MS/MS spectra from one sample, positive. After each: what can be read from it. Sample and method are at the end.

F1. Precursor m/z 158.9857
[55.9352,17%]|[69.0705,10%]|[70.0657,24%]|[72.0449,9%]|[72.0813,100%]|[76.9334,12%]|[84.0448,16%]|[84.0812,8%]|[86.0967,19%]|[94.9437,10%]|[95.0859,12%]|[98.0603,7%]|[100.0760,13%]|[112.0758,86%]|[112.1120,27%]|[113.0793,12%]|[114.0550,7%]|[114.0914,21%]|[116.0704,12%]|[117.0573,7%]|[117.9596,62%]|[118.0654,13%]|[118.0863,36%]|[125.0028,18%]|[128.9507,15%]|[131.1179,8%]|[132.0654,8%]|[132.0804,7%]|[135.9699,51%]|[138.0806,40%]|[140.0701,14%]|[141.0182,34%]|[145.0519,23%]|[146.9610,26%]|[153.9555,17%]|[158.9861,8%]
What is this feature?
Formula: undetermined. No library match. The spectrum may be mixed. Retention time: 11.2 min. Energy setting: 30.

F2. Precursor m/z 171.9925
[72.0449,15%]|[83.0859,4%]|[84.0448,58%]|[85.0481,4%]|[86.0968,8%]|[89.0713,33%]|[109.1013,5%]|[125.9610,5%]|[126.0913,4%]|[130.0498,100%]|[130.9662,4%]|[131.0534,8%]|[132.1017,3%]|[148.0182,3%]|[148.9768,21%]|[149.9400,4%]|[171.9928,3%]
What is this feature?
Formula: undetermined. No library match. The spectrum may be mixed. Retention time: 11.2 min. Energy setting: 30.

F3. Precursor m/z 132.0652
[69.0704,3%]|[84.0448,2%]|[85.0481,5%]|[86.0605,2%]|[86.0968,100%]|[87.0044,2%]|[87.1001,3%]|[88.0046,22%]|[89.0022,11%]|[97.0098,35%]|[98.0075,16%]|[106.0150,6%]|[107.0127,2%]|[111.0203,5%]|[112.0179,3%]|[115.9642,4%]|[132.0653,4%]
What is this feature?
Ion formula probably C5H10NO3+. Much of the strong signal is not assigned to this ion. The spectrum may be mixed. Retention time: 11.2 min. Energy setting: 30.

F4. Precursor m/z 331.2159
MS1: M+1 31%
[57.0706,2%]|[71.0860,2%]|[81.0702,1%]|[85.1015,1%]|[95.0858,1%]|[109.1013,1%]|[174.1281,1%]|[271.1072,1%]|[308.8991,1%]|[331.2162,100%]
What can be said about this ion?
Composition C23H27N2+; not identified further. This scan alone may not settle the call. Retention time: 11.2 min. Energy setting: 30.
Peak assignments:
  331.2162 = precursor
  174.1281 = C12H16N+
  109.1013 = C8H13+
  95.0858 = C7H11+
  85.1015 = C6H13+
  81.0702 = C6H9+
  71.0860 = C5H11+
  57.0706 = C4H9+
Structure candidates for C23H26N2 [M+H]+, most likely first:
  Leucomalachite green, CN(C)c1ccc(C(c2ccccc2)c2ccc(N(C)C)cc2)cc1: 0.43
  not listed: 0.57

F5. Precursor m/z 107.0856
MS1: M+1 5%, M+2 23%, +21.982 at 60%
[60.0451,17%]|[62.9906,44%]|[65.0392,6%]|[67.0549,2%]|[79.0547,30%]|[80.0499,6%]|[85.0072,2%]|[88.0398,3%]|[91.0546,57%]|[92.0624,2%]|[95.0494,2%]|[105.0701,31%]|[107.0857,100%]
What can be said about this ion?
Composition C8H11+; not identified further. Retention time: 11.2 min. Energy setting: 30.

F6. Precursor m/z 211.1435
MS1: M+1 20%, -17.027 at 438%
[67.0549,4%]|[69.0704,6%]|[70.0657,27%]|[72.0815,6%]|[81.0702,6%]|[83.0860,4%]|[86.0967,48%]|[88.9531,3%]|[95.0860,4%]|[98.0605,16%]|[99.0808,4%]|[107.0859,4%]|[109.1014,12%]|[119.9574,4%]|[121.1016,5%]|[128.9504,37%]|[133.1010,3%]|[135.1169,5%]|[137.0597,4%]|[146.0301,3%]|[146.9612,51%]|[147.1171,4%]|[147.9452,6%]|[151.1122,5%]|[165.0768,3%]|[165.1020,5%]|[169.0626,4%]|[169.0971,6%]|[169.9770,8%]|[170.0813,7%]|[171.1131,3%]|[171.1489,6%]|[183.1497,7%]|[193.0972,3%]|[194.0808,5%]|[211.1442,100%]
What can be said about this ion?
Ion formula probably C11H19N2O2+. Likely class: Carboxylic acids and derivatives. Retention time: 11.2 min. Energy setting: 30.
Peak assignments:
  211.1442 = precursor
  183.1497 = C10H19N2O+ (loss of CO)
  171.1131 = C8H15N2O2+ (loss of C3H4)
  169.0971 = C8H13N2O2+ (loss of C3H6)
  165.1020 = C9H13N2O+ (loss of C2H6O)
  151.1122 = C10H15O+ (loss of CH4N2O)
  137.0597 = C8H9O2+ (loss of C3H10N2)
  135.1169 = C10H15+ (loss of CH4N2O2)
  133.1010 = C10H13+ (loss of CH6N2O2)
  121.1016 = C9H13+ (loss of C2H6N2O2)
  109.1014 = C8H13+
  107.0859 = C8H11+
  99.0808 = C6H11O+
  98.0605 = C5H8NO+
  95.0860 = C7H11+
  86.0967 = C5H12N+
  83.0860 = C6H11+
  81.0702 = C6H9+
  72.0815 = C4H10N+
  70.0657 = C4H8N+
  69.0704 = C5H9+
  67.0549 = C5H7+

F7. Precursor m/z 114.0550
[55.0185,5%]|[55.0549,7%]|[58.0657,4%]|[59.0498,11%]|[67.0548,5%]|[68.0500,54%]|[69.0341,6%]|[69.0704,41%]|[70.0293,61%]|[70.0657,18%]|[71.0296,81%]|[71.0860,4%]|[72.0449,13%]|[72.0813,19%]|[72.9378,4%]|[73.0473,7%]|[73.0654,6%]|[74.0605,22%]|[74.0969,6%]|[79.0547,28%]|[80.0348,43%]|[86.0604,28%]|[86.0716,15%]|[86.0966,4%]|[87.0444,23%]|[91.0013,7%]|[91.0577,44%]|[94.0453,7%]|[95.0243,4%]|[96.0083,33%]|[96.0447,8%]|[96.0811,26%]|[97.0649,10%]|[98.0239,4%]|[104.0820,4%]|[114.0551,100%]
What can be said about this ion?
Ion C5H8NO2+, likely [M+H]+ of C5H7NO2; structure open. The spectrum may be mixed. Retention time: 11.3 min. Energy setting: 30.

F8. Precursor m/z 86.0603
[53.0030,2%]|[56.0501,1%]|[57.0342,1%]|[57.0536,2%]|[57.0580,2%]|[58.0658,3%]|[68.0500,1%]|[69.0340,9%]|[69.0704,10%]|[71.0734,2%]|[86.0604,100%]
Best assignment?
Precursor loses NH3 to 69.0340. By mass alone: 69.0340 C4H5O+, 68.0500 C4H6N+. Formula: undetermined. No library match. The spectrum may be mixed. Retention time: 11.2 min. Energy setting: 30.

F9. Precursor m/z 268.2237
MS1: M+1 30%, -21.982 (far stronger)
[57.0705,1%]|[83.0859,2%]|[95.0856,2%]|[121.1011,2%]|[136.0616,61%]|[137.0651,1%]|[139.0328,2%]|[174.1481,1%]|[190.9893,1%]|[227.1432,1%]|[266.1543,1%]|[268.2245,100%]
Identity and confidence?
Composition C14H31NNaO2+; not identified further. This ion alone may not settle the call. Retention time: 11.2 min. Energy setting: 30.

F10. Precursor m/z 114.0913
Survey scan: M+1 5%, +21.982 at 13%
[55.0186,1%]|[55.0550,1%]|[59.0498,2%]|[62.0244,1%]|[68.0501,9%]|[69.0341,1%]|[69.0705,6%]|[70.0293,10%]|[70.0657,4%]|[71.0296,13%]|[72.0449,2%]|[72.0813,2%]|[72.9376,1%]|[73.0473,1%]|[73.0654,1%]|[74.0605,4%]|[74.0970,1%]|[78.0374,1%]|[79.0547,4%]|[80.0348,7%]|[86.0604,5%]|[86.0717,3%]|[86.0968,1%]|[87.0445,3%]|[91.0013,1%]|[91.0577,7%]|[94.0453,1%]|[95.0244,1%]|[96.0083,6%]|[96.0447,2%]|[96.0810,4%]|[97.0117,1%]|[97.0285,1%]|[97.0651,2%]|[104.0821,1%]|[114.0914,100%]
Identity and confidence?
Ion C6H12NO+, likely [M+H]+ of C6H11NO; structure open. Retention time: 11.2 min. Energy setting: 30.
Peak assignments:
  114.0914 = precursor
  97.0651 = C6H9O+ (loss of NH3)
  96.0810 = C6H10N+ (loss of H2O)
  86.0968 = C5H12N+ (loss of CO)
  86.0604 = C4H8NO+ (loss of C2H4)
  79.0547 = C6H7+ (loss of H2O + NH3)
  74.0605 = C3H8NO+ (loss of C3H4)
  73.0654 = C4H9O+ (loss of C2H3N)
  72.0813 = C4H10N+ (loss of C2H2O)
  72.0449 = C3H6NO+ (loss of C3H6)
  70.0657 = C4H8N+ (loss of C2H4O)
  70.0293 = C3H4NO+ (loss of C3H8)
  69.0705 = C5H9+ (loss of CH3NO)
  69.0341 = C4H5O+ (loss of C2H7N)
  68.0501 = C4H6N+ (loss of C2H6O)
  59.0498 = C3H7O+ (loss of C3H5N)
  55.0550 = C4H7+ (loss of C2H5NO)
  55.0186 = C3H3O+ (loss of C3H9N)
Structure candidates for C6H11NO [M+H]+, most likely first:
  Caprolactam, OC1=NCCCCC1: 0.22
  2-hydroxyhexanenitrile, CCCCC(O)C#N: 0.04
  not listed: 0.74

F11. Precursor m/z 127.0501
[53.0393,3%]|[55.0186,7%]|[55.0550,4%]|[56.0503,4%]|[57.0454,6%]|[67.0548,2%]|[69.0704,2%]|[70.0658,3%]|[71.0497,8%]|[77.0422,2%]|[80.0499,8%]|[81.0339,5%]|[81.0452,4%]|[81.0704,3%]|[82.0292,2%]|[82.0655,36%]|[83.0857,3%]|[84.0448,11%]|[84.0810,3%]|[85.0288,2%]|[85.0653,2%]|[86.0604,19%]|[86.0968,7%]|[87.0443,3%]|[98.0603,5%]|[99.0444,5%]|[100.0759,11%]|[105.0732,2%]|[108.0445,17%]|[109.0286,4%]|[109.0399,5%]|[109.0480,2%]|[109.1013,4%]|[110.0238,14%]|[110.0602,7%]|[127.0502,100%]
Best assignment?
Ion C5H7N2O2+, likely [M+H]+ of C5H6N2O2; structure open. The spectrum may be mixed. Retention time: 11.3 min. Energy setting: 30.

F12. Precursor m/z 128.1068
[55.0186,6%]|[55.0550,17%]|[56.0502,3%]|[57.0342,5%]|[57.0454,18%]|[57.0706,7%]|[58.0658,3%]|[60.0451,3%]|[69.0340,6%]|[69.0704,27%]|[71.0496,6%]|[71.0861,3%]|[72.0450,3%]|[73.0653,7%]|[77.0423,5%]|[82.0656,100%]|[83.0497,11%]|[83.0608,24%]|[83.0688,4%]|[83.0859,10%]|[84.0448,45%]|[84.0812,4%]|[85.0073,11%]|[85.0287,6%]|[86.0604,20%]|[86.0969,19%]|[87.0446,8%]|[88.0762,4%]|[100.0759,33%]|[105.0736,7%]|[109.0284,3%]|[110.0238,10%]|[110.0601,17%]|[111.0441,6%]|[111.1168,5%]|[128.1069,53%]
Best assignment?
Ion C7H14NO+, likely [M+H]+ of C7H13NO; structure open. The spectrum may be mixed. Retention time: 11.2 min. Energy setting: 30.
Peak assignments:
  128.1069 = precursor
  100.0759 = C5H10NO+ (loss of C2H4)
  88.0762 = C4H10NO+ (loss of C3H4)
  86.0969 = C5H12N+ (loss of C2H2O)
  86.0604 = C4H8NO+ (loss of C3H6)
  84.0812 = C5H10N+ (loss of C2H4O)
  84.0448 = C4H6NO+ (loss of C3H8)
  83.0859 = C6H11+ (loss of CH3NO)
  83.0497 = C5H7O+ (loss of C2H7N)
  82.0656 = C5H8N+ (loss of C2H6O)
  73.0653 = C4H9O+ (loss of C3H5N)
  71.0496 = C4H7O+ (loss of C3H7N)
  69.0704 = C5H9+ (loss of C2H5NO)
  69.0340 = C4H5O+ (loss of C3H9N)
  57.0706 = C4H9+ (loss of C3H5NO)
  57.0342 = C3H5O+ (loss of C4H9N)
  55.0550 = C4H7+ (loss of C3H7NO)
  55.0186 = C3H3O+ (loss of C4H11N)

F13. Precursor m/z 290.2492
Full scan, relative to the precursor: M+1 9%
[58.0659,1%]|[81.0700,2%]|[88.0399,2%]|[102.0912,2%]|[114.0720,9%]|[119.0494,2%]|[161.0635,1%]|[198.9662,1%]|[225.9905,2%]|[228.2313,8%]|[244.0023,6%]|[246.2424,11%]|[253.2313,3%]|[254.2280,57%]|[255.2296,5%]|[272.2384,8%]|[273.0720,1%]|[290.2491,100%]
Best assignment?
Precursor loses H2O to 272.2384, 2 H2O to 254.2280. Formula: undetermined. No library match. Retention time: 11.2 min. Energy setting: 30.

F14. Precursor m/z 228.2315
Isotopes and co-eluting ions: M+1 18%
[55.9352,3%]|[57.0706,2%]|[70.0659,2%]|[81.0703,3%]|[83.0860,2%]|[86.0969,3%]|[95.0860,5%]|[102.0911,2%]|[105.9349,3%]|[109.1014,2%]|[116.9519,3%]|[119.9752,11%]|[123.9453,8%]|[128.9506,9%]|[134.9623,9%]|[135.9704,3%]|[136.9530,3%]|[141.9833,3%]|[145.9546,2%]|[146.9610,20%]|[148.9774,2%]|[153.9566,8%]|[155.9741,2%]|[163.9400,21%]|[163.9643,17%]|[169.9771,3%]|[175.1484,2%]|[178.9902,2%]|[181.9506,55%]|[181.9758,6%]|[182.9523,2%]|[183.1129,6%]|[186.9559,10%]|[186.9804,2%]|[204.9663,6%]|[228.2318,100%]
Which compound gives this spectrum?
Likely inorganic or metal-containing ion. Retention time: 11.2 min. Energy setting: 30.

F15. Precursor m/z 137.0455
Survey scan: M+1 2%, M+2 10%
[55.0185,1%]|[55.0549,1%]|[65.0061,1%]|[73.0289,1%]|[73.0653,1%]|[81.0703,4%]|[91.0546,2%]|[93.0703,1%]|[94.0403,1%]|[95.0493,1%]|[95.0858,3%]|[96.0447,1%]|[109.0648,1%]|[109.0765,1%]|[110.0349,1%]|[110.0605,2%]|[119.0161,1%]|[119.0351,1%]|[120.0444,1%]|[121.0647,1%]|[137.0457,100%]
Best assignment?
Composition C5H5N4O+; not identified further. Retention time: 11.2 min. Energy setting: 30.

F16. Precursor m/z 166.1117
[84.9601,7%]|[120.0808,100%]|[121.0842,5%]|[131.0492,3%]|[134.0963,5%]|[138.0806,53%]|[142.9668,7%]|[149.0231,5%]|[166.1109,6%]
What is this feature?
Precursor loses C2H4 to 138.0806. By mass alone: 134.0963 C9H12N+, 120.0808 C8H10N+. Formula: undetermined. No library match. The spectrum may be mixed. Retention time: 11.2 min. Energy setting: 30.

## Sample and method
Organism or sample type: Mus musculus
Mass spectrometer: Thermo Q Exactive Orbitrap
Run details: time: day 21 after surgery; method: positive mode; material: kidney; strain: C57BL/6; treatment: unilateral ischemia-reperfusion (UIR); fg-4592(10 mg/kg): 10
Title: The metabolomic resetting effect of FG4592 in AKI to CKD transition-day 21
